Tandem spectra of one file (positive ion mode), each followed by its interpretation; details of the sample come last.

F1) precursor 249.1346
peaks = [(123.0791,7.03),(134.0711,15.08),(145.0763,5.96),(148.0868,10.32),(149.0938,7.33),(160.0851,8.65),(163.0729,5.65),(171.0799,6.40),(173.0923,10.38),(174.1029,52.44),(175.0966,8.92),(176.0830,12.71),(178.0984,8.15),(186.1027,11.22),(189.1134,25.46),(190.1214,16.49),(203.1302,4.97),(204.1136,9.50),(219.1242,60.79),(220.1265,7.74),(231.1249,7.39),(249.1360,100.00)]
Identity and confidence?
Mass differences fit CH2O to 219.1242, CH3NO to 204.1136, C2H4O2 to 189.1134, C2H5NO2 to 174.1029. Tentative formulas, best first: C12H17N4O2+, score 0.89. The first would be C12H16N4O2 as [M+H]+. Under C12H17N4O2+: fragments: 231.1249 C12H15N4O+, 219.1242 C11H15N4O+, 204.1136 C11H14N3O+, 189.1134 C10H13N4+, 186.1027 C11H12N3+, 174.1029 C10H12N3+, 148.0868 C8H10N3+, 145.0763 C9H9N2+, 134.0711 C7H8N3+. tR 29 s.

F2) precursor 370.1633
peaks = [(67.0541,2.92),(98.9850,3.52),(109.1012,30.00,"C8H13+"),(135.0907,8.09),(137.0979,3.49),(145.0283,4.60,"C9H5O2+"),(155.0110,8.72,"C3H8O5P+"),(155.1063,14.67,"C9H15O2+"),(163.0377,26.39),(164.0439,7.84),(173.0211,5.23,"C3H10O6P+"),(173.1154,12.38),(177.0542,3.85),(180.1382,9.80,"C11H18NO+"),(198.1497,10.04,"C11H20NO2+"),(199.1543,2.34),(229.1439,100.00,"C12H21O4+"),(230.1447,11.06),(234.1129,10.22,"C13H16NO3+"),(309.1091,5.11,"C12H22O7P+ (loss of C2H7NO)"),(352.1556,4.06),(368.1969,16.41)]
Best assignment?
A weak lead: LPE 9:1;O, C14H28NO8P, [M+H]+. tR 206 s.

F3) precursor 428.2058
peaks = [(86.0966,3.92),(104.1067,21.89,"C5H14NO+"),(105.1099,1.77),(124.9988,5.87),(125.0981,1.84),(184.0734,100.00),(185.0764,6.21),(189.1123,2.44),(227.1297,1.36),(245.1376,4.67,"C12H21O5+"),(246.1421,1.30),(258.1130,3.70),(410.1929,4.72,"C17H33NO8P+ (loss of H2O)"),(428.2029,15.05,"C17H35NO9P+ precursor")]
Best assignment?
Probably LPC 9:1;O2, C17H34NO9P, as [M+H]+. tR 208 s.

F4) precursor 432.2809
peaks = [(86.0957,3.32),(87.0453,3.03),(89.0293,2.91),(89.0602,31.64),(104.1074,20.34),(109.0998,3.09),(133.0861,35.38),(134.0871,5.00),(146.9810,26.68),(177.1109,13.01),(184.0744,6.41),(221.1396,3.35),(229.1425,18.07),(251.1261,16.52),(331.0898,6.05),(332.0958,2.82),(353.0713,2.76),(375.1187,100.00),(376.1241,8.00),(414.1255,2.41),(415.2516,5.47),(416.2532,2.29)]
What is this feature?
Composition C18H42NO10+; not identified further. This scan alone may not settle the call. tR 209 s.

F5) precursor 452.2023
peaks = [(86.0945,2.90),(104.1074,36.62,"C5H14NO+"),(146.9810,15.05,"C2H5NaO4P+"),(155.1074,2.80),(184.0726,5.38),(229.1448,6.27),(247.0812,2.80),(247.1512,3.93),(251.1219,5.95),(269.1354,11.69,"C12H22NaO5+"),(331.0931,5.03),(375.1175,70.61),(376.1236,12.78),(393.1285,100.00,"C14H27NaO9P+ (loss of C3H9N)"),(394.1305,17.38),(434.1862,4.18),(449.2291,4.00),(452.2041,26.27,"C17H36NNaO9P+ precursor")]
What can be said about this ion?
Tentative composition C17H36NNaO9P+. This ion alone may not settle the call. tR 212 s.

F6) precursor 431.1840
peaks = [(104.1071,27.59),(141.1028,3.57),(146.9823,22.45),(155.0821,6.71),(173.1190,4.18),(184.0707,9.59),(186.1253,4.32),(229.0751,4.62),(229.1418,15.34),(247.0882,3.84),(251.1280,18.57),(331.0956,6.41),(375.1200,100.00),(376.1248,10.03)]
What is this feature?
Mass differences fit C4H8 to 375.1200. Low-mass fragments fit 104.1071 C5H14NO+. Possible markers: 104.1071 (choline). tR 214 s.

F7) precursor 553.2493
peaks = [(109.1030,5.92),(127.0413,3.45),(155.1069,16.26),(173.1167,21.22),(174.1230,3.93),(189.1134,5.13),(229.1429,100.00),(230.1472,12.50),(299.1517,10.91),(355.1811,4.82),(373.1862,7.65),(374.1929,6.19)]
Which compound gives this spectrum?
Mass differences fit C12H20O10 to 229.1429. Low-mass fragments fit 155.1069 C9H15O2+. tR 215 s.

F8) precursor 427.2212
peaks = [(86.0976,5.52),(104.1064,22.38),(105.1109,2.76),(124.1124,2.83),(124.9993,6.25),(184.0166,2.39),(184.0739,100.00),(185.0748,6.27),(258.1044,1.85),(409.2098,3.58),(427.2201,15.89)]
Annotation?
Low-mass fragments fit 104.1064 C5H14NO+. Possible markers: 104.1064 (choline). Tentative formulas, best first: C22H32N2NaO5+, score 0.30. tR 219 s.

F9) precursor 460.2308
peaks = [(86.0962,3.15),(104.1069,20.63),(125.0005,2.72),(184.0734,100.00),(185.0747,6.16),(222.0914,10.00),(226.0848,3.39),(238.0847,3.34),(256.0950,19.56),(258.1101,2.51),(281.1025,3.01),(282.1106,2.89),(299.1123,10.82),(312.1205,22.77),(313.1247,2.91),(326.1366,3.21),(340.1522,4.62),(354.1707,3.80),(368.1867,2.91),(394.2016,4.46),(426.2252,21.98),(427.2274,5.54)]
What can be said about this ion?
Low-mass fragments fit 104.1069 C5H14NO+. Possible markers: 104.1069 (choline). Tentative formulas, best first: C23H35NNaO7+, score 0.16. tR 226 s.

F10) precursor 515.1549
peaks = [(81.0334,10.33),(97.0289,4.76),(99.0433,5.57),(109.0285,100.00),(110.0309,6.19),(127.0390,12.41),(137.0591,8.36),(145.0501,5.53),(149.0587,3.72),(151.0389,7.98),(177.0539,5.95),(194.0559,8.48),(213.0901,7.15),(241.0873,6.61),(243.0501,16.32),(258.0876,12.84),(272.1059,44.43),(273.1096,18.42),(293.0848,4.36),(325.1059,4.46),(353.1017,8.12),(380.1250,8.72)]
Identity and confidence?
Low-mass fragments fit 127.0390 C6H7O3+, 109.0285 C6H5O2+, 81.0334 C5H5O+. tR 236 s.

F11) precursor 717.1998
peaks = [(243.0492,1.66),(517.1600,2.14),(537.1402,2.83),(555.1472,83.98,"C26H28NaO12+"),(556.1508,21.07),(557.1641,4.00),(717.1993,100.00,"C32H38NaO17+ precursor")]
What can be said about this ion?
[M+Na]+ of C32H38O17; a weak lead is helonioside A, COc1cc(C=CC(=O)OCC2OC(CO)(OC3OC(CO)C(O)C(O)C3O)C(OC(=O)C=Cc3ccc(O)c(OC)c3)C2O)ccc1O or something close to it. tR 236 s.

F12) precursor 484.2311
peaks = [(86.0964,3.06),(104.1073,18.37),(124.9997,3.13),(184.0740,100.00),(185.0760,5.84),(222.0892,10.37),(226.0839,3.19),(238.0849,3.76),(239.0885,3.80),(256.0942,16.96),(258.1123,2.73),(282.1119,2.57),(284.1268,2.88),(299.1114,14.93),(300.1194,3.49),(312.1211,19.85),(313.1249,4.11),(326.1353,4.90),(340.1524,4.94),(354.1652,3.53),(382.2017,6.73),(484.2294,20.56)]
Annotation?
Low-mass fragments fit 104.1073 C5H14NO+. Possible markers: 104.1073 (choline). Tentative formulas, best first: C25H35NNaO7+, score 0.38. tR 237 s.

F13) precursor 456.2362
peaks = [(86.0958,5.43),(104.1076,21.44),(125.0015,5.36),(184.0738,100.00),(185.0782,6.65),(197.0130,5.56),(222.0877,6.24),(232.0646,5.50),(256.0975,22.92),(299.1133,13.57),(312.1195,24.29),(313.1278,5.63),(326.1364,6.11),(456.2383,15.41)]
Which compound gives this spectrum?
Low-mass fragments fit 104.1076 C5H14NO+, 86.0958 C5H12N+. Possible markers: 104.1076 (choline). tR 252 s.

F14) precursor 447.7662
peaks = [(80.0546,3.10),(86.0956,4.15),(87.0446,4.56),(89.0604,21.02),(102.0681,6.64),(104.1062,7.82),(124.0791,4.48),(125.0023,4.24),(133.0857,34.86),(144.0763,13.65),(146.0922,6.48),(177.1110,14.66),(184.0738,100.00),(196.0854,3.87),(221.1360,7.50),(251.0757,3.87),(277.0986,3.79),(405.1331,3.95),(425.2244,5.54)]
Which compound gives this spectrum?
Low-mass fragments fit 146.0922 C5H12N3O2+, 144.0763 C5H10N3O2+, 133.0857 C6H13O3+, 89.0604 C4H9O2+. Possible markers: 133.0857 (polyethylene glycol unit), 89.0604 (polyethylene glycol unit). tR 257 s.

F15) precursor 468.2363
peaks = [(86.0968,2.51),(89.0588,5.06,"C4H9O2+"),(104.1068,26.66,"C5H14NO+"),(105.1120,2.11),(125.0001,7.93,"C2H6O4P+"),(131.0712,2.01),(133.0853,8.53,"C6H13O3+"),(144.0825,1.89),(147.1167,3.25),(177.1112,2.85),(184.0738,100.00),(185.0766,9.05),(258.1133,2.69),(262.1265,1.71),(285.1742,3.03),(450.2278,3.23),(468.2343,18.48,"C20H39NO9P+ precursor")]
Which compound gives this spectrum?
A weak lead: LPC 12:2;O2, C20H38NO9P, [M+H]+. tR 260 s.

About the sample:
Source given for the study: food metagenome
Mass spectrometer: maXis
Preparation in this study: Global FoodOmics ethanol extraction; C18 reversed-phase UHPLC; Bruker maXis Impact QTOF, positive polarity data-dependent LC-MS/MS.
Sample: extract: ethanol; material: rotini, boiled; food type: Flavored_pasta; setting: food; method: C18 RP-UHPLC, positive mode, Bruker maXis Impact
Dataset: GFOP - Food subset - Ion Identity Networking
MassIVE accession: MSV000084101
